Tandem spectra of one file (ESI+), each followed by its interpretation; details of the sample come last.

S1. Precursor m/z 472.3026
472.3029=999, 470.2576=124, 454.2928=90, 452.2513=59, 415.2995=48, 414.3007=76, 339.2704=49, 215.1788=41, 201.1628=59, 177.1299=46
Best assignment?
Composition C26H43NNaO5+; not identified further. RT = 436 s

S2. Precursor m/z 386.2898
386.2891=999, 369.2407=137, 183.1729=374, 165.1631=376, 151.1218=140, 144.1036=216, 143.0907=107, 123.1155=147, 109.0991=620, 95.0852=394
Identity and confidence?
Ion formula probably C21H40NO5+. RT = 440 s

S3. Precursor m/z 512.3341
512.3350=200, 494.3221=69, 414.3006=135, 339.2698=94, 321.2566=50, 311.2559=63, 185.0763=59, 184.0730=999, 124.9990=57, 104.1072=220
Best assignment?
A weak lead: LPC 16:0;O, C24H50NO8P, [M+H]+. RT = 441 s.
Fragment ions: m/z 512.3350 C24H51NO8P+ precursor | m/z 494.3221 C24H49NO7P+ | m/z 321.2566 C17H38O3P+ | m/z 311.2559 C19H35O3+ | m/z 184.0730 C5H15NO4P+ | m/z 124.9990 C2H6O4P+ | m/z 104.1072 C5H14NO+

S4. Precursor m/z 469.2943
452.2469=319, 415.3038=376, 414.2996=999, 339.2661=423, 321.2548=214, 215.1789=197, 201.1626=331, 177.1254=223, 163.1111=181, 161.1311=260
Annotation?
Unassigned. RT = 443 s

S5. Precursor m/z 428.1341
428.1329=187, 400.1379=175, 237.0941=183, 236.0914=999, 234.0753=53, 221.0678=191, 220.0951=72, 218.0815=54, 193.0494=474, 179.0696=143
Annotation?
Losses from the precursor: CO to 400.1379. RT = 445 s

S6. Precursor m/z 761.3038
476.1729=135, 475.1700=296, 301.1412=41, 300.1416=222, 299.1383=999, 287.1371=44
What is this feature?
Tentatively Bilirubin glucuronide, C=CC1=C(C)C(=Cc2[nH]c(Cc3[nH]c(C=C4NC(=O)C(C)=C4C=C)c(C)c3CCC(=O)O)c(CCC(=O)OC3OC(C(=O)O)C(O)C(O)C3O)c2C)NC1=O or a related isomer (C39H44N4O12, [M+H]+). Class: Tetrapyrroles and derivatives. RT = 448 s.
Fragment ions: m/z 475.1700 C23H27N2O9+ | m/z 299.1383 C17H19N2O3+ | m/z 287.1371 C16H19N2O3+
Candidates for C39H44N4O12 [M+H]+, with the chance of each: Bilirubin glucuronide, C=CC1=C(C)C(=Cc2[nH]c(Cc3[nH]c(C=C4NC(=O)C(C)=C4C=C)c(C)c3CCC(=O)O)c(CCC(=O)OC3OC(C(=O)O)C(O)C(O)C3O)c2C)NC1=O: 23% | mono(glucosyluronic acid)bilirubin, C=CC1=C(C)C(=Cc2[nH]c(Cc3[nH]c(C=C4NC(=O)C(C)=C4C=C)c(C)c3CCC(=O)OC3OC(C(=O)O)C(O)C(O)C3O)c(CCC(=O)O)c2C)NC1=O: 21% | C=CC1=C(C)C(=Cc2[nH]c(Cc3[nH]c(C=C4NC(=O)C(C)=C4C=C)c(C)c3CCC(=O)O)c(CCC(=O)OC3C(O)C(O)OC(C(=O)O)C3O)c2C)NC1=O: 3% | C=CC1=C(C)C(=Cc2[nH]c(Cc3[nH]c(C=C4NC(=O)C(C)=C4C=C)c(C)c3CCC(=O)O)c(CCC(=O)OC3C(O)OC(C(=O)O)C(O)C3O)c2C)NC1=O: 3% | other: 50%

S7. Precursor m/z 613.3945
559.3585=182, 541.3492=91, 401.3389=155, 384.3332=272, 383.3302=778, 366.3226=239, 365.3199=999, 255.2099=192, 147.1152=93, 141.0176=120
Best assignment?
Composition C33H57O10+; not identified further. Some main peaks are unassigned, so the spectrum may be mixed. RT = 454 s

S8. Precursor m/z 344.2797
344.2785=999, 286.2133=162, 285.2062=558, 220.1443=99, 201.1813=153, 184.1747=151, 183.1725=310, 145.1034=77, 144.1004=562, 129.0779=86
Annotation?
Composition C19H38NO4+; not identified further. RT = 458 s

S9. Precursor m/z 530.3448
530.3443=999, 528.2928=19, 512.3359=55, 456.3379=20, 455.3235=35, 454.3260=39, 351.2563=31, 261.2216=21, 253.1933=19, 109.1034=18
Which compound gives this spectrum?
Ion formula probably C29H49NNaO6+. RT = 459 s.
Fragment ions: m/z 530.3443 C29H49NNaO6+ precursor | m/z 512.3359 C29H47NNaO5+ | m/z 454.3260 C27H45NNaO3+ | m/z 261.2216 C18H29O+

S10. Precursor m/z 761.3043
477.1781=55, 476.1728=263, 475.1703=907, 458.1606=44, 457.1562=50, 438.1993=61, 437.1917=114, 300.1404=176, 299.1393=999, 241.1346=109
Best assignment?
Ion formula probably C39H45N4O12+. RT = 479 s.
Fragment ions: m/z 475.1703 C23H27N2O9+ | m/z 458.1606 C27H24NO6+ | m/z 299.1393 C17H19N2O3+ | m/z 241.1346 C15H17N2O+
Candidates for C39H44N4O12 [M+H]+, with the chance of each: Bilirubin glucuronide, C=CC1=C(C)C(=Cc2[nH]c(Cc3[nH]c(C=C4NC(=O)C(C)=C4C=C)c(C)c3CCC(=O)O)c(CCC(=O)OC3OC(C(=O)O)C(O)C(O)C3O)c2C)NC1=O: 30% | mono(glucosyluronic acid)bilirubin, C=CC1=C(C)C(=Cc2[nH]c(Cc3[nH]c(C=C4NC(=O)C(C)=C4C=C)c(C)c3CCC(=O)OC3OC(C(=O)O)C(O)C(O)C3O)c(CCC(=O)O)c2C)NC1=O: 12% | C=CC1=C(C)C(=Cc2[nH]c(Cc3[nH]c(C=C4NC(=O)C(C)=C4C=C)c(C)c3CCC(=O)O)c(CCC(=O)OC3C(O)OC(C(=O)O)C(O)C3O)c2C)NC1=O: 8% | other: 50%

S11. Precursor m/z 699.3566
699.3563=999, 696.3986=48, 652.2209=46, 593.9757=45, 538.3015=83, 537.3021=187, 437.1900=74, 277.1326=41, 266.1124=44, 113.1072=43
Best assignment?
Losses from the precursor: C6H10O5 to 537.3021. Small ions: 113.1072 C6H13N2+. RT = 484 s

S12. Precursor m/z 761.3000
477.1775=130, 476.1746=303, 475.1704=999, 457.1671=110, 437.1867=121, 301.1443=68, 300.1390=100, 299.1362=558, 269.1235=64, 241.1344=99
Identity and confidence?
Tentatively C=CC1=C(C)C(=Cc2[nH]c(Cc3[nH]c(C=C4NC(=O)C(C)=C4C=C)c(C)c3CCC(=O)O)c(CCC(=O)OC3C(O)OC(C(=O)O)C(O)C3O)c2C)NC1=O or a related isomer (C39H44N4O12, [M+H]+). Class: Tetrapyrroles and derivatives. RT = 486 s.
Fragment ions: m/z 475.1704 C23H27N2O9+ | m/z 457.1671 C21H29O11+ | m/z 241.1344 C15H17N2O+
Candidates for C39H44N4O12 [M+H]+, with the chance of each: Bilirubin glucuronide, C=CC1=C(C)C(=Cc2[nH]c(Cc3[nH]c(C=C4NC(=O)C(C)=C4C=C)c(C)c3CCC(=O)O)c(CCC(=O)OC3OC(C(=O)O)C(O)C(O)C3O)c2C)NC1=O: 22% | mono(glucosyluronic acid)bilirubin, C=CC1=C(C)C(=Cc2[nH]c(Cc3[nH]c(C=C4NC(=O)C(C)=C4C=C)c(C)c3CCC(=O)OC3OC(C(=O)O)C(O)C(O)C3O)c(CCC(=O)O)c2C)NC1=O: 13% | C=CC1=C(C)C(=Cc2[nH]c(Cc3[nH]c(C=C4NC(=O)C(C)=C4C=C)c(C)c3CCC(=O)O)c(CCC(=O)OC3C(O)OC(C(=O)O)C(O)C3O)c2C)NC1=O: 12% | C=CC1=C(C)C(=Cc2[nH]c(Cc3[nH]c(C=C4NC(=O)C(C)=C4C=C)c(C)c3CCC(=O)OC3C(O)C(O)OC(C(=O)O)C3O)c(CCC(=O)O)c2C)NC1=O: 4% | C=CC1=C(C)C(=Cc2[nH]c(Cc3[nH]c(C=C4NC(=O)C(C)=C4C=C)c(C)c3CCC(=O)O)c(CCC(=O)OC3C(O)C(O)OC(C(=O)O)C3O)c2C)NC1=O: 3% | other: 46%

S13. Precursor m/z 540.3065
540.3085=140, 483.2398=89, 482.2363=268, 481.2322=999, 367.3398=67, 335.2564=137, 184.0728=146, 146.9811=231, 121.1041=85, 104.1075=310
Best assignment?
A weak lead: LPC 18:3, C26H48NO7P, [M+Na]+. RT = 500 s.
Fragment ions: m/z 540.3085 C26H48NNaO7P+ precursor | m/z 481.2322 C23H39NaO7P+ | m/z 146.9811 C2H5NaO4P+ | m/z 104.1075 C5H14NO+

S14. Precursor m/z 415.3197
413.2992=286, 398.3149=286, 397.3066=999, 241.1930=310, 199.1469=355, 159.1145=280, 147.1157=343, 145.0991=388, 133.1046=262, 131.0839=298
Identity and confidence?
Composition C27H43O3+; not identified further. Some main peaks are unassigned, so the spectrum may be mixed. RT = 513 s

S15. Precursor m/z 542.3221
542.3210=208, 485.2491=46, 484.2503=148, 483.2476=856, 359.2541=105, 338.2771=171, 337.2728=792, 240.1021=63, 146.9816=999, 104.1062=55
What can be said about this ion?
C26H50NNaO7P+; most likely C26H50NO7P as [M+Na]+. No structure assigned. Class: Glycerophospholipids. RT = 519 s.
Fragment ions: m/z 542.3210 C26H50NNaO7P+ precursor | m/z 483.2476 C23H41NaO7P+ | m/z 359.2541 C21H36NaO3+ | m/z 240.1021 C15H14NO2+ | m/z 146.9816 C2H5NaO4P+ | m/z 104.1062 C5H14NO+

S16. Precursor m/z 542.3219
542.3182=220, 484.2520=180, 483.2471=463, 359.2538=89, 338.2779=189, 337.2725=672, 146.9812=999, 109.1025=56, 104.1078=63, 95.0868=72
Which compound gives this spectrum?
C26H50NNaO7P+; most likely C26H50NO7P as [M+Na]+. No structure assigned. Class: Glycerophospholipids. RT = 521 s.
Fragment ions: m/z 542.3182 C26H50NNaO7P+ precursor | m/z 483.2471 C23H41NaO7P+ | m/z 359.2538 C21H36NaO3+ | m/z 146.9812 C2H5NaO4P+ | m/z 104.1078 C5H14NO+

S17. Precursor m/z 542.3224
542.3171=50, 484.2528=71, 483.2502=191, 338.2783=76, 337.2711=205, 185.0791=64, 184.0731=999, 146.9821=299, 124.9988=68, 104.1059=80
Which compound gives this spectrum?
Ion formula probably C26H50NNaO7P+. Class: Glycerophospholipids. RT = 524 s.
Fragment ions: m/z 542.3171 C26H50NNaO7P+ precursor | m/z 483.2502 C23H41NaO7P+ | m/z 146.9821 C2H5NaO4P+ | m/z 104.1059 C5H14NO+

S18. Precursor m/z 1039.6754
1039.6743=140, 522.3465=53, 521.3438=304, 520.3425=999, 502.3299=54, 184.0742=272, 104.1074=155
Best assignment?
Ion formula probably C52H101N2O14P2+. Some main peaks are unassigned, so the spectrum may be mixed. RT = 528 s

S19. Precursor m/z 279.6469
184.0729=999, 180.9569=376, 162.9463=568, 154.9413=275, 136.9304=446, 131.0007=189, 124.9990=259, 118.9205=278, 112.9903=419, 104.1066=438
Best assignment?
Unassigned. RT = 529 s

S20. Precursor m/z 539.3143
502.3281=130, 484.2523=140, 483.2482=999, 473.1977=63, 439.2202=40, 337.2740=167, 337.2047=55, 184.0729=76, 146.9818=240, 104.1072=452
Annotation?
Losses from the precursor: C4H8 to 483.2482. Small ions: 104.1072 C5H14NO+. RT = 529 s

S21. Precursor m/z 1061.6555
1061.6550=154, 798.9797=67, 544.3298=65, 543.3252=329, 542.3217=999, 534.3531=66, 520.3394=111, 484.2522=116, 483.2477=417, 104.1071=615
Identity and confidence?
Ion formula probably C52H100N2NaO14P2+. Some main peaks are unassigned, so the spectrum may be mixed. RT = 529 s

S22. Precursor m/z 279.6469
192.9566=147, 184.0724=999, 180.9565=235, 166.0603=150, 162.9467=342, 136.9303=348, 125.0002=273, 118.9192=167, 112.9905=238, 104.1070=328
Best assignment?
No annotation. RT = 531 s

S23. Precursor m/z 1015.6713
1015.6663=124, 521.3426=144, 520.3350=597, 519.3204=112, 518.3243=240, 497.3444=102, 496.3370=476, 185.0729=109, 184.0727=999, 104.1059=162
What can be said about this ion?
A weak lead: LPC 17:1, C25H50NO7P, [2M+H]+. Another ion of the same compound would help confirm this. RT = 538 s.
Fragment ions: m/z 1015.6663 C50H101N2O14P2+ precursor | m/z 496.3370 C24H51NO7P+ | m/z 184.0727 C5H15NO4P+ | m/z 104.1059 C5H14NO+

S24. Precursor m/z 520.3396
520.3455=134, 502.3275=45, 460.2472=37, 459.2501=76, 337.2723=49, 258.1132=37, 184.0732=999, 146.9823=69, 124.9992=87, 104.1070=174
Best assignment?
C26H51NO7P+; most likely C26H50NO7P as [M+H]+. No structure assigned. Class: Glycerophospholipids. RT = 545 s.
Fragment ions: m/z 502.3275 C26H49NO6P+ | m/z 337.2723 C21H37O3+ | m/z 184.0732 C5H15NO4P+ | m/z 124.9992 C2H6O4P+ | m/z 104.1070 C5H14NO+

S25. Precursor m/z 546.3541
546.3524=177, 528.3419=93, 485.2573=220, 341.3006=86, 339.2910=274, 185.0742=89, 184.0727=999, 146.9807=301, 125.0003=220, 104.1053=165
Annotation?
Likely the lipid LPC 20:3 (C28H52NO7P, [M+H]+). RT = 553 s.
Fragment ions: m/z 546.3524 C28H53NO7P+ precursor | m/z 528.3419 C28H51NO6P+ | m/z 339.2910 C21H39O3+ | m/z 184.0727 C5H15NO4P+ | m/z 125.0003 C2H6O4P+

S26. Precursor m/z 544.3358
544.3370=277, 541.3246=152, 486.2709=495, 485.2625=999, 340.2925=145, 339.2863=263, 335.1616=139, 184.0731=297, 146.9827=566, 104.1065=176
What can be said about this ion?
A weak lead: LPC 18:1, C26H52NO7P, [M+Na]+. RT = 561 s.
Fragment ions: m/z 544.3370 C26H52NNaO7P+ precursor | m/z 485.2625 C23H43NaO7P+ | m/z 335.1616 C15H28O6P+ | m/z 146.9827 C4H4O4P+ | m/z 104.1065 C5H14NO+

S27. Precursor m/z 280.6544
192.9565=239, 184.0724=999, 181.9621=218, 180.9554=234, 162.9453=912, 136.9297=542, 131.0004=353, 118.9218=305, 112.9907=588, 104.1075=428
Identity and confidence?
Reads as inorganic or metal-containing ion. RT = 564 s

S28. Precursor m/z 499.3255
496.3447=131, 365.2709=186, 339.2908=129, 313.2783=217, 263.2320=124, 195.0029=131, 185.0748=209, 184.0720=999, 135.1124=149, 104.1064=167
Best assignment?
Small ions: 104.1064 C5H14NO+. RT = 566 s

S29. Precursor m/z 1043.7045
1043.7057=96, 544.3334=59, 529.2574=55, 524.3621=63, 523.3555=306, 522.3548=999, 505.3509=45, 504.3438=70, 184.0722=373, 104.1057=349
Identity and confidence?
Composition C52H105N2O14P2+; not identified further. Some main peaks are unassigned, so the spectrum may be mixed. RT = 566 s

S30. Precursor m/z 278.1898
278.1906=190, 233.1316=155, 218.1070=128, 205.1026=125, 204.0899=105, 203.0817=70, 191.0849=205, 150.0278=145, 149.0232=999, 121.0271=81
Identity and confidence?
Ion formula probably C20H24N+. Some main peaks are unassigned, so the spectrum may be mixed. RT = 621 s

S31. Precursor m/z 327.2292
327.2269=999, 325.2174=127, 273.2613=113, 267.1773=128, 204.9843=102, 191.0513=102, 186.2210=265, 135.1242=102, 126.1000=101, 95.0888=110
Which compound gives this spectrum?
Ion formula probably C20H32NaO2+. This scan alone may not settle the call. RT = 626 s

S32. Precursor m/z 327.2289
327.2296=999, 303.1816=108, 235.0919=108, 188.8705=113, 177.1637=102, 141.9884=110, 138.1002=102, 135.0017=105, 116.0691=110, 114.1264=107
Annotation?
Ion formula probably C20H32NaO2+. This scan alone may not settle the call. RT = 628 s

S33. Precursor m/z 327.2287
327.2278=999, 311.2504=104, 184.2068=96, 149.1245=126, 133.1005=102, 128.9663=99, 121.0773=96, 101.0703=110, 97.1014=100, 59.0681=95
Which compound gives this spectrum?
Ion formula probably C20H32NaO2+. This scan alone may not settle the call. RT = 631 s

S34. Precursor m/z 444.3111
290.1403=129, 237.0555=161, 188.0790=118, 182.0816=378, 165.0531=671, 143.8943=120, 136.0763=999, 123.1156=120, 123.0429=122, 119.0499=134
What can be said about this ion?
A weak lead: FA 18:2 amide of tyrosine, C27H41NO4, [M+H]+. RT = 634 s.
Fragment ions: m/z 182.0816 C9H12NO3+ | m/z 165.0531 C9H9O3+ | m/z 136.0763 C8H10NO+ | m/z 123.1156 C9H15+ | m/z 123.0429 C7H7O2+ | m/z 119.0499 C8H7O+

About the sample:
Organisms in the study include: Homo sapiens, Rattus norvegicus
Instrument: maXis
Preparation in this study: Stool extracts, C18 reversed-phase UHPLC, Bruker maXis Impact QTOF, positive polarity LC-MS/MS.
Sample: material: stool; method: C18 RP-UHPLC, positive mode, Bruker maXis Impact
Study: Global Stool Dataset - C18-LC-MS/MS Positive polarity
